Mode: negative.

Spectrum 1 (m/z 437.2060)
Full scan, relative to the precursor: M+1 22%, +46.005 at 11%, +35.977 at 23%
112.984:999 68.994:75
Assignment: Ion formula probably C23H30N2NaO5-. Another ion of the same compound would help confirm this. tR 29.9 min. Energy setting: 21.5.

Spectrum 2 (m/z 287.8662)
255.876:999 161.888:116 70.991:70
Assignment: Reads as inorganic or metal-containing ion. A better scan would help confirm this. tR 29.9 min. Energy setting: 21.5.

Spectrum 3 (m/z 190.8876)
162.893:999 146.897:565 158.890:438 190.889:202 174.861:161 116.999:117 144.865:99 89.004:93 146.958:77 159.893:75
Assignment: Reads as inorganic or metal-containing ion. The spectrum may be mixed. tR 29.9 min. Energy setting: 21.5.

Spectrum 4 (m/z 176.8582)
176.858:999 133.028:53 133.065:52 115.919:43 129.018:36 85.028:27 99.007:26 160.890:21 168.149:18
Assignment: Reads as inorganic or metal-containing ion. A better scan would help confirm this. tR 29.9 min. Energy setting: 21.5.

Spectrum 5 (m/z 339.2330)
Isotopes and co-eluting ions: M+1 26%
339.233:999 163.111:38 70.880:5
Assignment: The ion is C23H31O2-. A better scan would help confirm this. tR 29.9 min. Energy setting: 21.5.

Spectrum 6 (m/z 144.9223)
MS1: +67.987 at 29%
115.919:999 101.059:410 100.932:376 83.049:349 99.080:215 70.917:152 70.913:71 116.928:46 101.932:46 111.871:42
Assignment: Reads as inorganic or metal-containing ion. tR 29.9 min. Energy setting: 21.5.

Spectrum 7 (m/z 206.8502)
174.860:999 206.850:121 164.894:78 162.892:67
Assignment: Reads as inorganic or metal-containing ion. The spectrum may be mixed. tR 29.9 min. Energy setting: 21.5.

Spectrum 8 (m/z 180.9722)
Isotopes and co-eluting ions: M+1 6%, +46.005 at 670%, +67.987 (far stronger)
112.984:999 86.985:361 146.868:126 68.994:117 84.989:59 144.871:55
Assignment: Reads as inorganic or metal-containing ion. tR 29.9 min. Energy setting: 21.5.

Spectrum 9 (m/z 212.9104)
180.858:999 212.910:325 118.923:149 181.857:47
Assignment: Reads as inorganic or metal-containing ion. The spectrum may be mixed. tR 29.9 min. Energy setting: 21.5.

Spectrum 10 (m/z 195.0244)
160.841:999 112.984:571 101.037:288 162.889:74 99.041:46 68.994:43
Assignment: Reads as inorganic or metal-containing ion. The spectrum may be mixed. tR 29.9 min. Energy setting: 21.5.

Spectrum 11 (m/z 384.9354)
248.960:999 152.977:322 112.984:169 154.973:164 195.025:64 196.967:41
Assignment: Reads as inorganic or metal-containing ion. The spectrum may be mixed. tR 29.9 min. Energy setting: 21.5.

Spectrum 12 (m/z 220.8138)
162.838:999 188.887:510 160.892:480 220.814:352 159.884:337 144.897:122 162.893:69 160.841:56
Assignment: Reads as inorganic or metal-containing ion. The spectrum may be mixed. tR 29.9 min. Energy setting: 21.5.

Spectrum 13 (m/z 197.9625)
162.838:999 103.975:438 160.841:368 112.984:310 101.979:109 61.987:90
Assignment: Reads as inorganic or metal-containing ion. The spectrum may be mixed. tR 29.9 min. Energy setting: 21.5.

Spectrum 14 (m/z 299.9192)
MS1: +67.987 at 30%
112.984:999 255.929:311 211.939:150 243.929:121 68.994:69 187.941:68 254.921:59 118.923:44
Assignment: Reads as inorganic or metal-containing ion. tR 29.9 min. Energy setting: 21.5.

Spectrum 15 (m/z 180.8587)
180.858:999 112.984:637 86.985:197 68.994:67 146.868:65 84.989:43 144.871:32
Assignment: Reads as inorganic or metal-containing ion. The spectrum may be mixed. tR 30.0 min. Energy setting: 21.5.

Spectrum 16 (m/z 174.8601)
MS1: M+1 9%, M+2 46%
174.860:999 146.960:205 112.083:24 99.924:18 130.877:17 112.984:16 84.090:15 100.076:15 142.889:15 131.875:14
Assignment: Reads as inorganic or metal-containing ion. tR 30.0 min. Energy setting: 21.5.

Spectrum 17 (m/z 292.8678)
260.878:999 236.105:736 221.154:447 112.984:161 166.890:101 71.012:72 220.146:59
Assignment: Reads as inorganic or metal-containing ion. The spectrum may be mixed. tR 30.0 min. Energy setting: 21.5.

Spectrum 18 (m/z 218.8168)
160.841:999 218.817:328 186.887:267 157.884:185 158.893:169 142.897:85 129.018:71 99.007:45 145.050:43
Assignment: Reads as inorganic or metal-containing ion. The spectrum may be mixed. tR 30.0 min. Energy setting: 21.5.

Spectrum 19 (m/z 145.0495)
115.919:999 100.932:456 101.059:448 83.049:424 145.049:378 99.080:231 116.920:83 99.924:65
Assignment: Reads as inorganic or metal-containing ion. A better scan would help confirm this. The spectrum may be mixed. tR 30.0 min. Energy setting: 21.5.

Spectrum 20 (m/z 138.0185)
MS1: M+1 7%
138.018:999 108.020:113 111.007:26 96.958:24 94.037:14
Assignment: Reads as inorganic or metal-containing ion. A better scan would help confirm this. tR 30.0 min. Energy setting: 21.5.

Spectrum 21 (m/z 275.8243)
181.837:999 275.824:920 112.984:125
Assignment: Reads as inorganic or metal-containing ion. A better scan would help confirm this. tR 30.0 min. Energy setting: 21.5.

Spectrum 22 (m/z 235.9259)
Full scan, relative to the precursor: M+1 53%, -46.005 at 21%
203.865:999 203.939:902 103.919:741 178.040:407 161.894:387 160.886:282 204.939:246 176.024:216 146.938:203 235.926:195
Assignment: Reads as inorganic or metal-containing ion. tR 30.0 min. Energy setting: 21.5.

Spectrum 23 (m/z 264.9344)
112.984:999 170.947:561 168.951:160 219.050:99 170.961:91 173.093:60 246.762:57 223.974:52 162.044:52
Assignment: Reads as inorganic or metal-containing ion. tR 30.0 min. Energy setting: 21.5.

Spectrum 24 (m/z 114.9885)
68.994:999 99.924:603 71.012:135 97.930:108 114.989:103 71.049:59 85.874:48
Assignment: Reads as inorganic or metal-containing ion. A better scan would help confirm this. The spectrum may be mixed. tR 30.0 min. Energy setting: 21.5.

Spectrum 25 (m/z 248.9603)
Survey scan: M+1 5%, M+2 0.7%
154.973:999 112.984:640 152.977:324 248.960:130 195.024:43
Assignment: Reads as inorganic or metal-containing ion. tR 30.0 min. Energy setting: 21.5.

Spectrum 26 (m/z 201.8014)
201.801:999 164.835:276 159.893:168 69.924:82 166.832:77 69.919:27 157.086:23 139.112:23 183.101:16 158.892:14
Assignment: Reads as inorganic or metal-containing ion. tR 30.0 min. Energy setting: 21.5.

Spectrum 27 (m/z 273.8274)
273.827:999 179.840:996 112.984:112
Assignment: Reads as inorganic or metal-containing ion. A better scan would help confirm this. tR 30.0 min. Energy setting: 21.5.

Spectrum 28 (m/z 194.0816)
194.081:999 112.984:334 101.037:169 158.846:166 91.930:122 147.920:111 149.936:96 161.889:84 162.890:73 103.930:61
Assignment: Reads as inorganic or metal-containing ion. A better scan would help confirm this. The spectrum may be mixed. tR 30.0 min. Energy setting: 21.5.

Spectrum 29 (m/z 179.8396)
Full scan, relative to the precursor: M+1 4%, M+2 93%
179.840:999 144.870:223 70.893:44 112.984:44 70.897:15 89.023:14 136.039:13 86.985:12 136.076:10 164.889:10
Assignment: Reads as inorganic or metal-containing ion. tR 30.0 min. Energy setting: 21.5.

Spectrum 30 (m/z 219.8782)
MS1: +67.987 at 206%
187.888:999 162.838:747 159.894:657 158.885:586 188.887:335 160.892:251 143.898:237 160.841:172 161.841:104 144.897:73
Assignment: Reads as inorganic or metal-containing ion. tR 30.0 min. Energy setting: 21.5.

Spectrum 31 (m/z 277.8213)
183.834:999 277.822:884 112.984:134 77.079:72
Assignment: Reads as inorganic or metal-containing ion. A better scan would help confirm this. tR 30.0 min. Energy setting: 21.5.

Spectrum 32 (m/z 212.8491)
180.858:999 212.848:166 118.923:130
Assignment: Reads as inorganic or metal-containing ion. tR 30.0 min. Energy setting: 21.5.

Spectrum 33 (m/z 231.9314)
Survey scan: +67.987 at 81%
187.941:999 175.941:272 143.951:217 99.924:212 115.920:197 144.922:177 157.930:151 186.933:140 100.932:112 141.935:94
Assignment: Reads as inorganic or metal-containing ion. tR 30.0 min. Energy setting: 21.5.

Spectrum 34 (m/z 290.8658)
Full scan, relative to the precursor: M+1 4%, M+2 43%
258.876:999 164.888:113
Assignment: Reads as inorganic or metal-containing ion. A better scan would help confirm this. tR 30.0 min. Energy setting: 21.5.

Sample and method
Organism: Solanum lycopersicum
MS platform: Thermo Q Exactive Plus Orbitrap
Preparation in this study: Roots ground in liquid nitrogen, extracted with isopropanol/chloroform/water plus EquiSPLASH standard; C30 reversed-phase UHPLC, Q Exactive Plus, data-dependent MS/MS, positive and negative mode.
Run details: strain: Moneymaker; extract: isopropanol/chloroform/methanol lipid extraction; method: C30 reversed phase, negative mode; treatment: hypoxia (48 h waterlogging); material: roots
Title: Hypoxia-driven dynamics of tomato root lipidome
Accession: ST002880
